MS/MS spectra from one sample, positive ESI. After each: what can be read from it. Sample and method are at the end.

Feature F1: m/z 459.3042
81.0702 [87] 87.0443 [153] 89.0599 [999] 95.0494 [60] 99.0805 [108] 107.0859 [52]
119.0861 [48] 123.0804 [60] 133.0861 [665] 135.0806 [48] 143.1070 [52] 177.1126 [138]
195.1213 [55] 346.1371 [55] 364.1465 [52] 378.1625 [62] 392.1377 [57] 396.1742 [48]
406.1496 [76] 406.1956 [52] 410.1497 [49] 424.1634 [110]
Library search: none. No confident formula. Small ions: 143.1070 C8H15O2+, 133.0861 C6H13O3+, 123.0804 C8H11O+, 107.0859 C8H11+, 99.0805 C6H11O+, 95.0494 C6H7O+, 89.0599 C4H9O2+, 87.0443 C4H7O2+, 81.0702 C6H9+. RT = 6.0 min

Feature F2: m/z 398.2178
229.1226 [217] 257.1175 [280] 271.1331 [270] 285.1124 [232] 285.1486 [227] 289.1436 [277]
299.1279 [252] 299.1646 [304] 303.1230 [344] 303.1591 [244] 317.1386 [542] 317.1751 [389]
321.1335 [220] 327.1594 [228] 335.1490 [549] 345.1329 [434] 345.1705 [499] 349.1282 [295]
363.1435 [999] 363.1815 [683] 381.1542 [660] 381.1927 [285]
Likely formula C20H28O7 ([M+NH4]+, ion C20H32NO7+). RT = 5.9 min.
Peak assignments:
271.1331 = C17H19O3+
285.1124 = C17H17O4+
285.1486 = C18H21O3+
289.1436 = C17H21O4+
299.1279 = C18H19O4+ loss of C2H13NO3
299.1646 = C19H23O3+ loss of CH9NO4
303.1230 = C17H19O5+ loss of C3H13NO2
303.1591 = C18H23O4+ loss of C2H9NO3
317.1386 = C18H21O5+ loss of C2H11NO2
317.1751 = C19H25O4+ loss of CH7NO3
321.1335 = C17H21O6+ loss of C3H11NO
327.1594 = C20H23O4+ loss of H9NO3
335.1490 = C18H23O6+ loss of C2H9NO
345.1705 = C20H25O5+ loss of 2 H2O + NH3
363.1815 = C20H27O6+ loss of H2O + NH3

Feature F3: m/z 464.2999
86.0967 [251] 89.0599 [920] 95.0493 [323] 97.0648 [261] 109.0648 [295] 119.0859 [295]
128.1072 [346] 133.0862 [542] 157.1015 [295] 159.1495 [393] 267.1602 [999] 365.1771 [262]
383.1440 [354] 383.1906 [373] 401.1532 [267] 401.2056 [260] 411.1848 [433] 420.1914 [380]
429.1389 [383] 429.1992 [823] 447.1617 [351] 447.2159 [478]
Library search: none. No confident formula. Small ions: 159.1495 C8H19N2O+, 157.1015 C12H13+, 133.0862 C6H13O3+, 128.1072 C7H14NO+, 119.0859 C9H11+, 109.0648 C7H9O+, 97.0648 C6H9O+, 95.0493 C6H7O+, 89.0599 C4H9O2+, 86.0967 C5H12N+. RT = 5.9 min

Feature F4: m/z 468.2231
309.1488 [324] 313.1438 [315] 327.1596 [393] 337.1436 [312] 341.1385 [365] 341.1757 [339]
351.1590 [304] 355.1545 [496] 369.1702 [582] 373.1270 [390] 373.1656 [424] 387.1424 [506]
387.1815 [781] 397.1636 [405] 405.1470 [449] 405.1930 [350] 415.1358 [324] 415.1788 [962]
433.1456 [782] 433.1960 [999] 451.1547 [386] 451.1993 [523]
Likely formula C23H30O9 ([M+NH4]+, ion C23H34NO9+). RT = 5.7 min

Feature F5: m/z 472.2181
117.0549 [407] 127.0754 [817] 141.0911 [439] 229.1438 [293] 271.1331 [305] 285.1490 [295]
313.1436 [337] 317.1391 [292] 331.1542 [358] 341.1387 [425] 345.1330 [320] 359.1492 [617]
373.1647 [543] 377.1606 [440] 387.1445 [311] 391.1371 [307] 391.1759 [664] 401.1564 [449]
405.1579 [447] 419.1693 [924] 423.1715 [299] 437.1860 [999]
Ion formula C22H34NO10+; adduct and structure open. RT = 5.7 min.
Peak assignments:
117.0549 = C5H9O3+
127.0754 = C7H11O2+
141.0911 = C8H13O2+
229.1438 = C12H21O4+
313.1436 = C19H21O4+
331.1542 = C19H23O5+
341.1387 = C20H21O5+
345.1330 = C19H21O6+
359.1492 = C20H23O6+
373.1647 = C21H25O6+ loss of CH9NO4
377.1606 = C20H25O7+ loss of C2H9NO3
387.1445 = C21H23O7+ loss of CH11NO3
391.1759 = C21H27O7+ loss of CH7NO3
419.1693 = C22H27O8+ loss of 2 H2O + NH3

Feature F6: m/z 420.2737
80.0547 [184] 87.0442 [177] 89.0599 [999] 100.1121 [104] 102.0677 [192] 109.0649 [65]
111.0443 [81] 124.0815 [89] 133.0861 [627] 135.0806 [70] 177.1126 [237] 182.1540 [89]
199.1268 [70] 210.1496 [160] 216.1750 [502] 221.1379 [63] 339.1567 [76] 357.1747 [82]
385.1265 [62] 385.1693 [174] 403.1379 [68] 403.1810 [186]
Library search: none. Tentative formulas, best first: C24H38NO5+ 0.18. Small ions: 135.0806 C9H11O+, 133.0861 C6H13O3+, 111.0443 C6H7O2+, 109.0649 C7H9O+, 100.1121 C6H14N+, 89.0599 C4H9O2+, 87.0442 C4H7O2+. RT = 5.7 min

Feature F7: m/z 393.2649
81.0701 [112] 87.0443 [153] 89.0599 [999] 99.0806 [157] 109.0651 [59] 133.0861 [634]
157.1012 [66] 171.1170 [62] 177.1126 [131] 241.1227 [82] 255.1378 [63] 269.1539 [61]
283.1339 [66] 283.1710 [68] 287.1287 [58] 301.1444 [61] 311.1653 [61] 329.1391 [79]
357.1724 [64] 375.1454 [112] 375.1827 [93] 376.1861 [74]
Best ion formula, uncertain: C23H37O5+. RT = 5.7 min.
Peak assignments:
81.0701 = C6H9+
87.0443 = C4H7O2+
99.0806 = C6H11O+
109.0651 = C7H9O+
157.1012 = C12H13+
171.1170 = C13H15+

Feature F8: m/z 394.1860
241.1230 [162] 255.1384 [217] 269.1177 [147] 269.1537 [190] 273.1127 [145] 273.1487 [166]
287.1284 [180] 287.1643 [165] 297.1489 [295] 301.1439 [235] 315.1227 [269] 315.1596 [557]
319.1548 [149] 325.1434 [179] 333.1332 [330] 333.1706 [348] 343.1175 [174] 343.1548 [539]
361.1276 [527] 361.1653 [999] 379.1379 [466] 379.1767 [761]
Best ion formula, uncertain: C20H28NO7+. RT = 5.7 min.
Peak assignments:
241.1230 = C16H17O2+
255.1384 = C17H19O2+
269.1177 = C17H17O3+
269.1537 = C18H21O2+
273.1127 = C16H17O4+
273.1487 = C17H21O3+
287.1284 = C17H19O4+
287.1643 = C18H23O3+
297.1489 = C19H21O3+ loss of CH7NO4
301.1439 = C18H21O4+ loss of C2H7NO3
315.1227 = C18H19O5+ loss of C2H9NO2
315.1596 = C19H23O4+ loss of CH5NO3
319.1548 = C18H23O5+ loss of C2H5NO2
333.1332 = C18H21O6+ loss of C2H7NO
333.1706 = C19H25O5+ loss of CH3NO2

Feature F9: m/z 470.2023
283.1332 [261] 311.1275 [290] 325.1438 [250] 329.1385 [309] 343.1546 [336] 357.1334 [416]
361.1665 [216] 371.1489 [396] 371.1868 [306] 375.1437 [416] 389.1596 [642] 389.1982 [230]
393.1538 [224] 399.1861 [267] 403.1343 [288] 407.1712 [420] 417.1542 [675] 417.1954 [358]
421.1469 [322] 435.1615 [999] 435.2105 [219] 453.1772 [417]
Likely formula C22H28O10 ([M+NH4]+, ion C22H32NO10+). RT = 5.6 min.
Peak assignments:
311.1275 = C19H19O4+
325.1438 = C20H21O4+
329.1385 = C19H21O5+
343.1546 = C20H23O5+
357.1334 = C20H21O6+
371.1489 = C21H23O6+ loss of CH9NO4
375.1437 = C20H23O7+ loss of C2H9NO3
389.1596 = C21H25O7+ loss of CH7NO3
393.1538 = C20H25O8+ loss of C2H7NO2
407.1712 = C21H27O8+ loss of CH5NO2
417.1542 = C22H25O8+ loss of 2 H2O + NH3
453.1772 = C22H29O10+ loss of NH3

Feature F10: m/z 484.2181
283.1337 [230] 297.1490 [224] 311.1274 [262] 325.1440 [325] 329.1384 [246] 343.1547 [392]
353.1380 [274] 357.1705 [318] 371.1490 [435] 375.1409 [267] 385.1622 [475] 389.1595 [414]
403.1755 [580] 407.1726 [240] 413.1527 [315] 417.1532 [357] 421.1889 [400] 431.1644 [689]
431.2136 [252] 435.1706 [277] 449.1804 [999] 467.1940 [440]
Likely formula C23H30O10 ([M+NH4]+, ion C23H34NO10+). RT = 5.9 min.
Peak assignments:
325.1440 = C20H21O4+
343.1547 = C20H23O5+
353.1380 = C21H21O5+
357.1705 = C21H25O5+
371.1490 = C21H23O6+
389.1595 = C21H25O7+ loss of C2H9NO3
403.1755 = C22H27O7+ loss of CH7NO3
449.1804 = C23H29O9+ loss of H2O + NH3

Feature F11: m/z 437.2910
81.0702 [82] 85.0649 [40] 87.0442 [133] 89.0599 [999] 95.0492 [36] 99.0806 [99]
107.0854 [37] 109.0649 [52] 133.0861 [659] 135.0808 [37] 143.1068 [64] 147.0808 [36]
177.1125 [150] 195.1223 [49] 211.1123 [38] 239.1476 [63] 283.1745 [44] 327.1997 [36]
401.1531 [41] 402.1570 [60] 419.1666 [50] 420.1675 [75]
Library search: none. Tentative formulas, best first: C25H41O6+ 0.30. Small ions: 143.1068 C8H15O2+, 133.0861 C6H13O3+, 109.0649 C7H9O+, 99.0806 C6H11O+, 89.0599 C4H9O2+, 87.0442 C4H7O2+, 81.0702 C6H9+. RT = 5.9 min

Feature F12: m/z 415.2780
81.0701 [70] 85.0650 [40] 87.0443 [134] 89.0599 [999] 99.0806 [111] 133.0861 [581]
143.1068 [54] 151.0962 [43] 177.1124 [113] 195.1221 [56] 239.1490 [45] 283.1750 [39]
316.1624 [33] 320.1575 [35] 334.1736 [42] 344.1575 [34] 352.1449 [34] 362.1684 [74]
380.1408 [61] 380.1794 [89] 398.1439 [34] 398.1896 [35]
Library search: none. No confident formula. Small ions: 143.1068 C8H15O2+, 133.0861 C6H13O3+, 99.0806 C6H11O+, 89.0599 C4H9O2+, 87.0443 C4H7O2+, 81.0701 C6H9+. RT = 5.8 min

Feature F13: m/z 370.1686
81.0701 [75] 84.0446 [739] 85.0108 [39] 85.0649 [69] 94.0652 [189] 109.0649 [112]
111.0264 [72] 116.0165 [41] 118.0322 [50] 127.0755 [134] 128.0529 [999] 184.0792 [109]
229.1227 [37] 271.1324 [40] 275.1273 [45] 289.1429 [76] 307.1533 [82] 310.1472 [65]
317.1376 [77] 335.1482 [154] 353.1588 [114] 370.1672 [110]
Likely formula C18H27NO5S ([M+H]+, ion C18H28NO5S+). RT = 5.9 min.
Peak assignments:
81.0701 = C6H9+
84.0446 = C4H6NO+
85.0649 = C5H9O+
94.0652 = C6H8N+
109.0649 = C7H9O+
111.0264 = C6H7S+
116.0165 = C4H6NOS+
118.0322 = C4H8NOS+
127.0755 = C7H11O2+
128.0529 = C6H10NS+
184.0792 = C9H14NOS+
275.1273 = C16H19O4+ loss of C2H9NOS
289.1429 = C17H21O4+ loss of CH7NOS
310.1472 = C16H24NO3S+ loss of C2H4O2
370.1672 = C18H28NO5S+ (precursor)

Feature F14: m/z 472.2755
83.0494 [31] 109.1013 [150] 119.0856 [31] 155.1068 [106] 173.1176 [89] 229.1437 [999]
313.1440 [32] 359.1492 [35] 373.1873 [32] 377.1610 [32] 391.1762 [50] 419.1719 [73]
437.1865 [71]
Best ion formula, uncertain: C20H42NO11+. RT = 5.6 min.
Peak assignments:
109.1013 = C8H13+
155.1068 = C9H15O2+
173.1176 = C9H17O3+
229.1437 = C12H21O4+

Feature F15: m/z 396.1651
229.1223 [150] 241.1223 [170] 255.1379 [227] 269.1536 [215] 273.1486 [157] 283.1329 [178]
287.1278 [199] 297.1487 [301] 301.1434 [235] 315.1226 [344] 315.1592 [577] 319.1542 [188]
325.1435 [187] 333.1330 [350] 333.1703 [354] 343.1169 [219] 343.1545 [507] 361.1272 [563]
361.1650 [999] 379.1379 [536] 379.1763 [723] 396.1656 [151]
Likely formula C19H22O8 ([M+NH4]+, ion C19H26NO8+). RT = 5.6 min

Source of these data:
Source given for the study: Ocean Environmental Samples
Mass spectrometer: Q Exactive
Study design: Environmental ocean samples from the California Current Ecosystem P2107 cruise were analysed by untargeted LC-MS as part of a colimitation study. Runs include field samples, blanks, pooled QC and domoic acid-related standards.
Method: Q Exactive
Study: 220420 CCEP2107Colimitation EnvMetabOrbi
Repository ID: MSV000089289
